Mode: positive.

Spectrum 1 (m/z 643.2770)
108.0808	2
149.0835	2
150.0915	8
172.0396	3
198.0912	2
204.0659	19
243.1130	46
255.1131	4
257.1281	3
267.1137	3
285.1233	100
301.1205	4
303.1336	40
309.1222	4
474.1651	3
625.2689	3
Ion formula probably C35H39N4O8+. Estimated probability 0.84. tR 8.1 min.
Assigned peaks: 150.0915 = C9H12NO+; 204.0659 = C11H10NO3+; 243.1130 = C14H15N2O2+; 285.1233 = C16H17N2O3+; 303.1336 = C16H19N2O4+

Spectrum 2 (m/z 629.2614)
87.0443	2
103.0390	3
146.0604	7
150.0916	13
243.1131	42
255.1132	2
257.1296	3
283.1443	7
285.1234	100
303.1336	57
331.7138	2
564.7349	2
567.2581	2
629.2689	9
Ion formula probably C34H37N4O8+. Estimated probability 0.78. tR 8.1 min.
Assigned peaks: 146.0604 = C9H8NO+; 150.0916 = C9H12NO+; 243.1131 = C14H15N2O2+; 283.1443 = C17H19N2O2+; 285.1234 = C16H17N2O3+; 303.1336 = C16H19N2O4+

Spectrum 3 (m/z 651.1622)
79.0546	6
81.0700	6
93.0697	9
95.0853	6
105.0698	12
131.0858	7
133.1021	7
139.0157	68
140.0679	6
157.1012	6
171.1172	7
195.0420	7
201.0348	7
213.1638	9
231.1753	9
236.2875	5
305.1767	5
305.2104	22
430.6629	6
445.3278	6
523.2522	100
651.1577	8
Low-mass fragments fit 171.1172 C13H15+, 157.1012 C12H13+, 131.0858 C10H11+, 105.0698 C8H9+, 95.0853 C7H11+, 93.0697 C7H9+, 81.0700 C6H9+, 79.0546 C6H7+. tR 8.1 min.

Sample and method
Sample origin: Pseudo-nitzschia hasleana
MS platform: Q-Exactive
Sample: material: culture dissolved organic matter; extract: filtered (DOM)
Title: Pseudonitzschia Metabolomes
